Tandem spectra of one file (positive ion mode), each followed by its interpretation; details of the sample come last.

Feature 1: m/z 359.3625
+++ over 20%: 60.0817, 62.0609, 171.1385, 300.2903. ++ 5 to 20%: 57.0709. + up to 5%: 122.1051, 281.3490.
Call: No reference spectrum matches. Candidate ion formulas, none certain: C21H47N2O2+, score 0.72. Neutral losses: C3H9N to 300.2903. Fragments with one fitting formula: 62.0609 C2H8NO+, 60.0817 C3H10N+. Retention time: 735 s.

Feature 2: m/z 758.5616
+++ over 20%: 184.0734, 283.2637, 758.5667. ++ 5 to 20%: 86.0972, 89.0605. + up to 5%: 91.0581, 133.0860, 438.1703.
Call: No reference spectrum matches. No confident formula. Fragments with one fitting formula: 89.0605 C4H9O2+, 86.0972 C5H12N+. Retention time: 735 s.

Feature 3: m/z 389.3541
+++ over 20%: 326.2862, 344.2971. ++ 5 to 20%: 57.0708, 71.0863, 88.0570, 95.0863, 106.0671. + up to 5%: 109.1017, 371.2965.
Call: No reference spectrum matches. No confident formula. Neutral losses: C2H7N to 344.2971. Fragments with one fitting formula: 95.0863 C7H11+, 71.0863 C5H11+, 57.0708 C4H9+. Retention time: 734 s.

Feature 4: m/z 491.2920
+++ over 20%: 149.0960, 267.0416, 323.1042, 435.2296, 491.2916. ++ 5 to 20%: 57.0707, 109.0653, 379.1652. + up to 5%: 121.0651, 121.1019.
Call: Ion C28H44O5P+, likely [M+H]+ of C28H43O5P; structure open. Retention time: 734 s.

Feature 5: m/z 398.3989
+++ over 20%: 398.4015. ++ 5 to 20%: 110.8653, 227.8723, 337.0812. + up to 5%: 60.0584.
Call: Ion formula probably C25H52NO2+. Retention time: 734 s.

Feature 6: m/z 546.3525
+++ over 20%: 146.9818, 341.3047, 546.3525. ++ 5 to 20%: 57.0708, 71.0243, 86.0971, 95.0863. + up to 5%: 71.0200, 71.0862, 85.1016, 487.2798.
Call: Ion C26H54NNaO7P+, likely [M+Na]+ of C26H54NO7P; structure open. Retention time: 735 s.

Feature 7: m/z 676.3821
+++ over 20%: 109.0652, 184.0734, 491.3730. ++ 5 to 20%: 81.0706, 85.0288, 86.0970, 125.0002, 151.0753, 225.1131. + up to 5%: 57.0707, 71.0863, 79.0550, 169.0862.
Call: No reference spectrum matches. Candidate ion formulas, none certain: C38H55NNaO8+, score 0.14. Fragments with one fitting formula: 109.0652 C7H9O+, 86.0970 C5H12N+, 85.0288 C4H5O2+, 81.0706 C6H9+. Retention time: 735 s.

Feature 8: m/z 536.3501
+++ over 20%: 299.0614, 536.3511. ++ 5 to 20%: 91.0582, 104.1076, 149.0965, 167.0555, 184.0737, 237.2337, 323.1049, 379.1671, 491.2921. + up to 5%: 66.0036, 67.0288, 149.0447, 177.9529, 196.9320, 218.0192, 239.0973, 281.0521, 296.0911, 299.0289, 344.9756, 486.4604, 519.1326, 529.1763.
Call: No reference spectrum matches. No confident formula. Fragments with one fitting formula: 149.0965 C10H13O+, 104.1076 C5H14NO+, 67.0288 C3H3N2+. Retention time: 733 s.

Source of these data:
Organism or sample type: Mus musculus
Acquired on: Q Exactive
Genotype: wild type
Extract: chloroform lipid extract, 3x diluted
Method: reverse phase LC, Q Exactive, positive mode
Material: whole brain
Project: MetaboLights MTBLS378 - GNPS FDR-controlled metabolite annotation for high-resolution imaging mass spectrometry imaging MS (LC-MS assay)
Keywords: GNPS Metabolomics MetaboLights
Repository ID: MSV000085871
